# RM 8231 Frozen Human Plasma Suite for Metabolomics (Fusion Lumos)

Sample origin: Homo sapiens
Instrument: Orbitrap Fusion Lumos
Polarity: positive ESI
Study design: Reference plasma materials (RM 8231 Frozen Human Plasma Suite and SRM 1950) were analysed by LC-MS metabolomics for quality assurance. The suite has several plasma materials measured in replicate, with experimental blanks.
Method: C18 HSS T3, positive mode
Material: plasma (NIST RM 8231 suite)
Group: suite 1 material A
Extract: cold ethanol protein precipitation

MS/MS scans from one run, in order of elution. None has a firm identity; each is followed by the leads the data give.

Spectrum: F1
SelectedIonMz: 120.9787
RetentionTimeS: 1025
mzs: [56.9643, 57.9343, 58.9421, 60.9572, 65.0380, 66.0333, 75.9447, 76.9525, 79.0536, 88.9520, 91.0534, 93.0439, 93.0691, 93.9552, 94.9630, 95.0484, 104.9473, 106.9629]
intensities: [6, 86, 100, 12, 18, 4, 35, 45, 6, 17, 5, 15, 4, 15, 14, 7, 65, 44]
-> Likely inorganic or metal-containing ion. (p = 0.80)

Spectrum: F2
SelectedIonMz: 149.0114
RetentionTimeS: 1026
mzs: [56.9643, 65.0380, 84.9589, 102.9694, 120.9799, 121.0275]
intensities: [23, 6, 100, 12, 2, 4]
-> Likely calcium adduct ion: CaC3H9O4+. (p = 0.96)

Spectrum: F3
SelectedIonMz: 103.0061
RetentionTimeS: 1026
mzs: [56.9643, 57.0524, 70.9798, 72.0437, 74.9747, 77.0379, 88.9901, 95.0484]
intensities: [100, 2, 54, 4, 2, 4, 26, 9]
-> Likely calcium adduct ion: CaC2H7O2+. (p = 0.87)

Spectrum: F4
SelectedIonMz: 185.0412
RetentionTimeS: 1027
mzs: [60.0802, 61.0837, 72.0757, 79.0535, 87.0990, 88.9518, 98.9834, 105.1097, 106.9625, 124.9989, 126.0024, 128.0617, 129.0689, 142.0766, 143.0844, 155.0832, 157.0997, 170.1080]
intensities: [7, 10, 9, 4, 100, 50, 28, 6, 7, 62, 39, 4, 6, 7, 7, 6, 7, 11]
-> Ion formula probably C6H10NaO5+. This spectrum alone may not be enough to confirm it. Some main peaks are unassigned, so the spectrum may be mixed.

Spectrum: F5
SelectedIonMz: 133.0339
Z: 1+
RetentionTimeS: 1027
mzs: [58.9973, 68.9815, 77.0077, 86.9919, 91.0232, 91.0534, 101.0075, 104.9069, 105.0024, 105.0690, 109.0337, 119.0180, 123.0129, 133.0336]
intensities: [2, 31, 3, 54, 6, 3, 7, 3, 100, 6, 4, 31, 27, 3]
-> Likely magnesium adduct ion: MgC3H9O4+. (p = 0.97)

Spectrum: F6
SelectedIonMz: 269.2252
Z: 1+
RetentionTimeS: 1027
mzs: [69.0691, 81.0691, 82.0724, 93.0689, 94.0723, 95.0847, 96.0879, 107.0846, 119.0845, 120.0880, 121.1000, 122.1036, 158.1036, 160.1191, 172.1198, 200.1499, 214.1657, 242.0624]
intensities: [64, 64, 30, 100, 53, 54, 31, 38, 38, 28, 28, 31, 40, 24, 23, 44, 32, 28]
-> Ion formula probably C20H29+. Some main peaks are unassigned, so the spectrum may be mixed.

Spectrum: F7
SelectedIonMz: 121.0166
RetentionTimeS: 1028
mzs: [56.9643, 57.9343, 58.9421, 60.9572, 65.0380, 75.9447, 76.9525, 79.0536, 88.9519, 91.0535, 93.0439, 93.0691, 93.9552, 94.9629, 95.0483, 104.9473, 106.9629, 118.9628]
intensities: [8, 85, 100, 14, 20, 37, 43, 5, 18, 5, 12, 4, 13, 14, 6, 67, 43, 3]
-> Likely inorganic or metal-containing ion. (p = 0.80)

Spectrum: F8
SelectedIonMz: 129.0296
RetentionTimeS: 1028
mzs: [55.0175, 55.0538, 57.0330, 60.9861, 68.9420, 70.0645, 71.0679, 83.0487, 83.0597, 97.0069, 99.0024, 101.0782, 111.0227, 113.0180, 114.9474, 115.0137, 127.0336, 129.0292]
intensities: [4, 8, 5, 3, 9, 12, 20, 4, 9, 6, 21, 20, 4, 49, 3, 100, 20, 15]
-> Likely magnesium adduct ion: MgC6H5N2+. (p = 0.91)

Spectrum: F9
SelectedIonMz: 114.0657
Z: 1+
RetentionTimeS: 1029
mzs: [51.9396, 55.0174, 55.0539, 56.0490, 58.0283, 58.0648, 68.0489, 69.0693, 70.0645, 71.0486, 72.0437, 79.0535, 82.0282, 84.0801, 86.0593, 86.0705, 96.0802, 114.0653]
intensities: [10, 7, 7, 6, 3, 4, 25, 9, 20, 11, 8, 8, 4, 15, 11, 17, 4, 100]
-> Ion C4H8N3O+, likely [M+H]+ of C4H7N3O; structure open.

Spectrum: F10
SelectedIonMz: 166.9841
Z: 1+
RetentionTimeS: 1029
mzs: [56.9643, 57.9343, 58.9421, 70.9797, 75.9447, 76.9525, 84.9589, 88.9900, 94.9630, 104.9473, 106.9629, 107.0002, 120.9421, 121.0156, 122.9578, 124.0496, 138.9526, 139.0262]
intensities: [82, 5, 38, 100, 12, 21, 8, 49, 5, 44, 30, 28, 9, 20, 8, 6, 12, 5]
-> Likely inorganic or metal-containing ion. (p = 0.80)

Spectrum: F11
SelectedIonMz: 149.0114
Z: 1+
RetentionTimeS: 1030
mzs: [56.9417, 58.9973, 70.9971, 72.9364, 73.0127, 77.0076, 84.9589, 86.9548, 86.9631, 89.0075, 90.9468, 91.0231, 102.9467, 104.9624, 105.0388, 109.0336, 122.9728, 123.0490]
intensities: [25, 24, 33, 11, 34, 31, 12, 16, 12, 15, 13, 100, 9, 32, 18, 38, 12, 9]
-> Likely inorganic or metal-containing ion. This scan alone may not settle the call. (p = 0.78)

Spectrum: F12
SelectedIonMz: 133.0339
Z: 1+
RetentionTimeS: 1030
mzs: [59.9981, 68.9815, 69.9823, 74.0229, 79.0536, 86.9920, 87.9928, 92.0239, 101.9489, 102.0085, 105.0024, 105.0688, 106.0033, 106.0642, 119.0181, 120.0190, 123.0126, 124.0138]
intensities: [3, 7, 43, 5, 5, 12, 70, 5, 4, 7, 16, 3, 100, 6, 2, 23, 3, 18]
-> Likely magnesium adduct ion: MgC3H9O4+. This scan alone may not settle the call. (p = 0.95)

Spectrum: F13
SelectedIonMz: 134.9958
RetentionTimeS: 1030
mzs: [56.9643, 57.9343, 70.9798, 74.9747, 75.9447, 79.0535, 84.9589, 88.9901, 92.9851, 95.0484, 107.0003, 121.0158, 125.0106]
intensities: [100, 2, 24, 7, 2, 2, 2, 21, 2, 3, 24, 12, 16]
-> Likely calcium adduct ion: CaC2H7O4+. (p = 0.93)

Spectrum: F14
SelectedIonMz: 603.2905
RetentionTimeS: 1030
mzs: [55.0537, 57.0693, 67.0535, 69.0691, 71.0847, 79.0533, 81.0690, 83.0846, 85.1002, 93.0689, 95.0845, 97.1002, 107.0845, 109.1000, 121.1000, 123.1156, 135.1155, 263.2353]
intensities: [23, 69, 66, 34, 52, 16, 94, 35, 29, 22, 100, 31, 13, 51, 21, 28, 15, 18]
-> Tentative formulas, best first: C29H48O11P+, score 0.65; C36H43O8+, score 0.12. The first would be C29H47O11P as [M+H]+. If C29H48O11P+: main product ions: 263.2353 C18H31O+, 135.1155 C10H15+, 123.1156 C9H15+, 121.1000 C9H13+, 109.1000 C8H13+, 107.0845 C8H11+, 97.1002 C7H13+, 95.0845 C7H11+, 93.0689 C7H9+, 85.1002 C6H13+, 83.0846 C6H11+, 81.0690 C6H9+, 79.0533 C6H7+, 71.0847 C5H11+, 69.0691 C5H9+, 67.0535 C5H7+, 57.0693 C4H9+, 55.0537 C4H7+.

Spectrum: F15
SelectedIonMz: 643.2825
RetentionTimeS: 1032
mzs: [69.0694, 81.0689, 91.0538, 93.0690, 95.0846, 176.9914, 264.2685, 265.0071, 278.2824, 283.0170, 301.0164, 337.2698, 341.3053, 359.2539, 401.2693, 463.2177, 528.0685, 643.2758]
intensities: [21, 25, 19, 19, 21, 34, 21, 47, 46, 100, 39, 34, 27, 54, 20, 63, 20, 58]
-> Mass differences fit C6H12O6 to 463.2177. By mass alone: 95.0846 C7H11+, 93.0690 C7H9+, 91.0538 C7H7+, 81.0689 C6H9+, 69.0694 C5H9+. Commonly read as 91.0538 (benzyl or tropylium), though other structures fit.

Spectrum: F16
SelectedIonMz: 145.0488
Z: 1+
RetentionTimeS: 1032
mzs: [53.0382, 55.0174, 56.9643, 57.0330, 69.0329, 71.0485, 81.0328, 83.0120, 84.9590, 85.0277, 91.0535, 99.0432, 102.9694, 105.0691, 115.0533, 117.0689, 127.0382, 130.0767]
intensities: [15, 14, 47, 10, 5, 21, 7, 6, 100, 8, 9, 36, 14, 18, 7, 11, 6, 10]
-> The ion is C6H9O4+. Some main peaks are unassigned, so the spectrum may be mixed.

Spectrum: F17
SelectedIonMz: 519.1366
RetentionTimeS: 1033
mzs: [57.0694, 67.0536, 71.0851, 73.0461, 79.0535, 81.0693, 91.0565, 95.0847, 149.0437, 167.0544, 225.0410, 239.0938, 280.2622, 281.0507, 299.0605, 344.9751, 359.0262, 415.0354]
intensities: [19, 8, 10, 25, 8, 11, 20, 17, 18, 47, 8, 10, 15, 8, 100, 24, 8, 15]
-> Likely siloxane background ion. (p = 0.95)

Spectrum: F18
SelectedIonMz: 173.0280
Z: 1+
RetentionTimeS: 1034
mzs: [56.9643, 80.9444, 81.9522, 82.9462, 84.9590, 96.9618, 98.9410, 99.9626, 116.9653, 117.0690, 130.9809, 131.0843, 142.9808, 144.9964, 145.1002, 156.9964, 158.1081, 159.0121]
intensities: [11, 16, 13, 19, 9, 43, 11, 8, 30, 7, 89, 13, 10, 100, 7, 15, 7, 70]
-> Likely inorganic or metal-containing ion. This scan alone may not settle the call. (p = 0.78)

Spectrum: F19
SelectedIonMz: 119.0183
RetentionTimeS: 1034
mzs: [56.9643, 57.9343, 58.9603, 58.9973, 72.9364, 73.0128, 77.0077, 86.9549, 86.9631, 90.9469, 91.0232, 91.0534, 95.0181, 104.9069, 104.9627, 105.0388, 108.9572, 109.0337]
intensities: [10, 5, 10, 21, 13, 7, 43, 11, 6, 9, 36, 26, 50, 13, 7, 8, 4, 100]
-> Likely magnesium adduct ion: MgC2H7O4+. (p = 0.69)

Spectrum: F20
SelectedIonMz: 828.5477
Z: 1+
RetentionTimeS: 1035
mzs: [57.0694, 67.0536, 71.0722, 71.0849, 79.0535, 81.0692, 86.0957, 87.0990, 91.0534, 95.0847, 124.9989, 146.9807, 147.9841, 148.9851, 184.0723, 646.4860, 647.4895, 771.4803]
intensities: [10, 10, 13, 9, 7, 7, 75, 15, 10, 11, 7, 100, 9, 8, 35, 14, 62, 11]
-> Ion C46H80NNaO8P+, likely [M+Na]+ of C46H80NO8P; structure open. (p = 0.82).
Assigned peaks: 57.0694 C4H9+ | 67.0536 C5H7+ | 71.0849 C5H11+ | 79.0535 C6H7+ | 81.0692 C6H9+ | 86.0957 C5H12N+ | 91.0534 C7H7+ | 95.0847 C7H11+ | 146.9807 C2H5NaO4P+

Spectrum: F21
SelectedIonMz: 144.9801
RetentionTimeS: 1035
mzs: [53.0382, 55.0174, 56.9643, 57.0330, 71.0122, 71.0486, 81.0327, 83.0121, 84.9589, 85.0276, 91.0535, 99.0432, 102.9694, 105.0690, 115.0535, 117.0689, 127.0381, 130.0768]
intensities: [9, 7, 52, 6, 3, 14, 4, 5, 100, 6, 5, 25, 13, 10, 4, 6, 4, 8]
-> Likely inorganic or metal-containing ion. This scan alone may not settle the call. (p = 0.78)

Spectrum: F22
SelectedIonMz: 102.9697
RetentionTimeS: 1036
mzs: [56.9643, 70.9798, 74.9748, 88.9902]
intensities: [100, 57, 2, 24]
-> Likely inorganic or metal-containing ion. (p = 0.80)

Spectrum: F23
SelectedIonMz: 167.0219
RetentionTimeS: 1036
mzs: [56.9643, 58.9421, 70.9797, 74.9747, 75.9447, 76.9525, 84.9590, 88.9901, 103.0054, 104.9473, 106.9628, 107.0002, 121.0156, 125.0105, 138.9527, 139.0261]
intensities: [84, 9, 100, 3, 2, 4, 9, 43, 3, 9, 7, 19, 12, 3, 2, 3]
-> Likely inorganic or metal-containing ion. (p = 0.80)

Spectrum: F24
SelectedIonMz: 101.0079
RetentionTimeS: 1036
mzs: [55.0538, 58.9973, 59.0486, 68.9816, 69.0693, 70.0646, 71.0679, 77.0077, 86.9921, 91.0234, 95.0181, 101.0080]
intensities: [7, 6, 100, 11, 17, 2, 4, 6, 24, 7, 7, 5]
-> Likely magnesium adduct ion: MgC2H5O3+. This scan alone may not settle the call. (p = 0.95)

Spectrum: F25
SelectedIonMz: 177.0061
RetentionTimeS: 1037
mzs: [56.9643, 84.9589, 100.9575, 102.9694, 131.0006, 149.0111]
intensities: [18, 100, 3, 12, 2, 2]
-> Likely inorganic or metal-containing ion. (p = 0.80)
